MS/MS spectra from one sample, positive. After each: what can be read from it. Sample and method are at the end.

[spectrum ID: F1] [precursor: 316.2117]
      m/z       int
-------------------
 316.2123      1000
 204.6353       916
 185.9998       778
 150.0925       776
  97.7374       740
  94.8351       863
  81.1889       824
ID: The ion is C16H30NO5+. A better scan would help confirm this. Some main peaks are unassigned, so the spectrum may be mixed. The spectrum may be mixed. RT = 26.4 min Energy setting: 30.

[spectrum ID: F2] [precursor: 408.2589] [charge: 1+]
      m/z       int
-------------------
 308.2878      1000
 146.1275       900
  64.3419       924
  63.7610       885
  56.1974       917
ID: Tentative composition C19H38NO8+. A better scan would help confirm this. Some main peaks are unassigned, so the spectrum may be mixed. RT = 26.4 min Energy setting: 30.

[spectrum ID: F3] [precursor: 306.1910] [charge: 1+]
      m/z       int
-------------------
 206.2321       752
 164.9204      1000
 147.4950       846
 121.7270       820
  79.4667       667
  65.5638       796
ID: Tentative composition C14H28NO6+. Another ion of the same compound would help confirm this. Some main peaks are unassigned, so the spectrum may be mixed. RT = 26.4 min Energy setting: 30.

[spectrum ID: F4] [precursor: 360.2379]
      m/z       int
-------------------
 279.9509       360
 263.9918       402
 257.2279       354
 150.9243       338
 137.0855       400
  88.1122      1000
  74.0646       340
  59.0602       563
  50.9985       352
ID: Tentative composition C18H34NO6+. A better scan would help confirm this. Some main peaks are unassigned, so the spectrum may be mixed. The spectrum may be mixed. RT = 26.4 min Energy setting: 30.

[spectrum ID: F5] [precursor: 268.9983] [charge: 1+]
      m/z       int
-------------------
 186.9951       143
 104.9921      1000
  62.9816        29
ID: Likely salt cluster ion: C6H9O6Na4+. RT = 26.4 min Energy setting: 30.

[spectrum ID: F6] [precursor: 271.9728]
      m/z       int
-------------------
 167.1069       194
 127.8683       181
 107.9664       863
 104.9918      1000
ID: Likely salt cluster ion: C4H6NO7Na4+. The spectrum may be mixed. RT = 26.4 min Energy setting: 30.

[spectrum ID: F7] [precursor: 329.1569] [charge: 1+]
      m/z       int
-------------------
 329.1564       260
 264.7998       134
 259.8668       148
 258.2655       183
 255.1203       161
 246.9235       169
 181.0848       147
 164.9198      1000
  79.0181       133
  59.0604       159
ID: Tentative composition C14H26NaO7+. Another ion of the same compound would help confirm this. Some main peaks are unassigned, so the spectrum may be mixed. RT = 26.4 min Energy setting: 30.

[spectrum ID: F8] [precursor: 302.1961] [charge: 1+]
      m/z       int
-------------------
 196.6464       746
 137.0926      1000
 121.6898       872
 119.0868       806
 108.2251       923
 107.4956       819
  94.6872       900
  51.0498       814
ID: The ion is C15H28NO5+. A better scan would help confirm this. Some main peaks are unassigned, so the spectrum may be mixed. RT = 26.4 min Energy setting: 30.

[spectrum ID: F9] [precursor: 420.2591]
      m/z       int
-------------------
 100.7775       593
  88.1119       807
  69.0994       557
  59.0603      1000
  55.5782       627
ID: Tentative composition C20H38NO8+. A better scan would help confirm this. Some main peaks are unassigned, so the spectrum may be mixed. RT = 26.4 min Energy setting: 30.

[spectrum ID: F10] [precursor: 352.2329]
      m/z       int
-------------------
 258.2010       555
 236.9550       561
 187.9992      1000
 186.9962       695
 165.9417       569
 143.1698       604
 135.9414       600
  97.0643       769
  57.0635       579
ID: Tentative composition C16H34NO7+. Another ion of the same compound would help confirm this. Some main peaks are unassigned, so the spectrum may be mixed. RT = 26.4 min Energy setting: 30.

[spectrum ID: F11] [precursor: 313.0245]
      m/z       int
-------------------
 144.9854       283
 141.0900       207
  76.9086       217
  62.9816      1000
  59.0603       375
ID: Likely inorganic or metal-containing ion. The spectrum may be mixed. RT = 26.4 min Energy setting: 30.

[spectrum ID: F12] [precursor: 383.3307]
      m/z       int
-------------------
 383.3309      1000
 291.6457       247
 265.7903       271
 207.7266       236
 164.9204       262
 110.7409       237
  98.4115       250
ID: Tentative composition C27H43O+. A better scan would help confirm this. Some main peaks are unassigned, so the spectrum may be mixed. The spectrum may be mixed. RT = 26.4 min Energy setting: 30.

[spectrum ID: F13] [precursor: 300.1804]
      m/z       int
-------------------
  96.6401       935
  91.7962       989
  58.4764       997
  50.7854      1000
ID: Tentative composition C15H26NO5+. Another ion of the same compound would help confirm this. Some main peaks are unassigned, so the spectrum may be mixed. RT = 26.4 min Energy setting: 30.

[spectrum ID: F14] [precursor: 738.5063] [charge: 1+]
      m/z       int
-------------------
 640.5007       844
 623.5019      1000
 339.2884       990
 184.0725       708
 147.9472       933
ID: Tentative composition C41H73NO8P+. Class: Glycerophospholipids. RT = 26.4 min Energy setting: 30.
Annotated peaks: 623.5019 = C37H70NO4P+• | 339.2884 = C21H39O3+ | 184.0725 = C5H15NO4P+

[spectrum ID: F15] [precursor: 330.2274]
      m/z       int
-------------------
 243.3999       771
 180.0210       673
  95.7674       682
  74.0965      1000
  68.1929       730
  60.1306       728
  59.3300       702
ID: Tentative composition C17H32NO5+. A better scan would help confirm this. Some main peaks are unassigned, so the spectrum may be mixed. The spectrum may be mixed. RT = 26.4 min Energy setting: 30.

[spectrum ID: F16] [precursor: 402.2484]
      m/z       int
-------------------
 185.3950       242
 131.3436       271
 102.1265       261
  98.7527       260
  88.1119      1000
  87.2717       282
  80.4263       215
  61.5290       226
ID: Tentative composition C20H36NO7+. Another ion of the same compound would help confirm this. Some main peaks are unassigned, so the spectrum may be mixed. The spectrum may be mixed. RT = 26.4 min Energy setting: 30.

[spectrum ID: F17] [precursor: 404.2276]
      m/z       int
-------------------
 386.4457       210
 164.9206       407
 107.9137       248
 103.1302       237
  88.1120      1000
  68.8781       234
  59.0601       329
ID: By mass alone: 88.1120 C5H14N+, 59.0601 C2H7N2+. No formula scored well. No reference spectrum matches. The spectrum may be mixed. RT = 26.4 min Energy setting: 30.

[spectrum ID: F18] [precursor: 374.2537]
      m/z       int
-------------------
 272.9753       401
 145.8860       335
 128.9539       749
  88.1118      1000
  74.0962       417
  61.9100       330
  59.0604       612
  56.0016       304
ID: Tentative composition C19H36NO6+. A better scan would help confirm this. Some main peaks are unassigned, so the spectrum may be mixed. The spectrum may be mixed. RT = 26.5 min Energy setting: 30.

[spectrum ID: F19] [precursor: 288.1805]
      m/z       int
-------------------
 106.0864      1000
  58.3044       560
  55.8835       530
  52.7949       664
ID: The ion is C14H26NO5+. A better scan would help confirm this. Some main peaks are unassigned, so the spectrum may be mixed. RT = 26.5 min Energy setting: 30.

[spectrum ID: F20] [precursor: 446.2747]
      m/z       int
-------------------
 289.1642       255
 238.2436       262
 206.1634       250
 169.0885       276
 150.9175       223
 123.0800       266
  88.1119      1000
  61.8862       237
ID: By mass alone: 123.0800 C8H11O+, 88.1119 C5H14N+. Formula candidates: C22H40NO8+ (score 0.43, explains 56%). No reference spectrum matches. The spectrum may be mixed. RT = 26.5 min Energy setting: 30.

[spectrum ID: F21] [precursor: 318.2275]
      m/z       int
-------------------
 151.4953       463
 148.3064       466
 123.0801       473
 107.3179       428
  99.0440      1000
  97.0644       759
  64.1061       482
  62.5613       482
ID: The ion is C16H32NO5+. Some main peaks are unassigned, so the spectrum may be mixed. The spectrum may be mixed. RT = 26.5 min Energy setting: 30.

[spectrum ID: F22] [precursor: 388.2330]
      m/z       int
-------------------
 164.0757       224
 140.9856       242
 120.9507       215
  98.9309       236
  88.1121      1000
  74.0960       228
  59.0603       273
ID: Tentative composition C19H34NO7+. Another ion of the same compound would help confirm this. The spectrum may be mixed. RT = 26.5 min Energy setting: 30.
Annotated peaks: 88.1121 = C5H14N+ | 74.0960 = C4H12N+

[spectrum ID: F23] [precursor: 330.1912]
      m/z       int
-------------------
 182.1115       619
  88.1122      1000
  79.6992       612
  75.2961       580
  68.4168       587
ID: The ion is C16H28NO6+. A better scan would help confirm this. Some main peaks are unassigned, so the spectrum may be mixed. The spectrum may be mixed. RT = 26.5 min Energy setting: 30.

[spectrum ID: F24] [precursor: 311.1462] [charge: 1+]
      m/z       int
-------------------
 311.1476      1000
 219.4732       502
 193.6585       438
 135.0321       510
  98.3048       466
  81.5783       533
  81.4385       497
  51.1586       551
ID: Tentative composition C14H24NaO6+. A better scan would help confirm this. Some main peaks are unassigned, so the spectrum may be mixed. RT = 26.5 min Energy setting: 30.

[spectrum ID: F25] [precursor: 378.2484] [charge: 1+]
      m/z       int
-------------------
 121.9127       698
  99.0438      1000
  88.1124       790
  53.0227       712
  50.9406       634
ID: Tentative composition C18H36NO7+. Another ion of the same compound would help confirm this. The spectrum may be mixed. RT = 26.5 min Energy setting: 30.

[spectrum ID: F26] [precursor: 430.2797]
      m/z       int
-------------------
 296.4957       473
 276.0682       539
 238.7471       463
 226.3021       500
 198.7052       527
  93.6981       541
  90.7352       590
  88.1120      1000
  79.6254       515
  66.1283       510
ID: Tentative composition C22H40NO7+. Another ion of the same compound would help confirm this. Some main peaks are unassigned, so the spectrum may be mixed. The spectrum may be mixed. RT = 26.5 min Energy setting: 30.

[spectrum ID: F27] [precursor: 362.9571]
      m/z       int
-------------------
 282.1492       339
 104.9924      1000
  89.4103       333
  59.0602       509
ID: Likely salt cluster ion: C2H11O9Na8+. A better scan would help confirm this. The spectrum may be mixed. RT = 26.5 min Energy setting: 30.

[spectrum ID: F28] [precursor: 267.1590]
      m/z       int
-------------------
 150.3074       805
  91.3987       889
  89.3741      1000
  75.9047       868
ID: Tentative composition C15H23O4+. A better scan would help confirm this. Some main peaks are unassigned, so the spectrum may be mixed. The spectrum may be mixed. RT = 26.5 min Energy setting: 30.

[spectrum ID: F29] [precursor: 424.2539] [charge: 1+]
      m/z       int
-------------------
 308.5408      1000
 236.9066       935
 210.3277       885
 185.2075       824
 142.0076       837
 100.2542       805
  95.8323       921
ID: Tentative composition C19H38NO9+. Another ion of the same compound would help confirm this. Some main peaks are unassigned, so the spectrum may be mixed. RT = 26.5 min Energy setting: 30.

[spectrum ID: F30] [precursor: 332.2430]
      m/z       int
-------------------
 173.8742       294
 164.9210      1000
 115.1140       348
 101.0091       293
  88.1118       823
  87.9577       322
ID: Tentative composition C17H34NO5+. A better scan would help confirm this. Some main peaks are unassigned, so the spectrum may be mixed. The spectrum may be mixed. RT = 26.5 min Energy setting: 30.

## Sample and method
Source: Caenorhabditis elegans
Acquired on: Thermo Orbitrap ID-X Tribrid
This injection: time: day 1 adult; material: whole worms (day 1 adults); medium: NGM plates with OP50, 51 mM NaCl; method: positive mode lipidomics, C18; genotype: wild type; sample source: C.Elegans tissue
Dataset: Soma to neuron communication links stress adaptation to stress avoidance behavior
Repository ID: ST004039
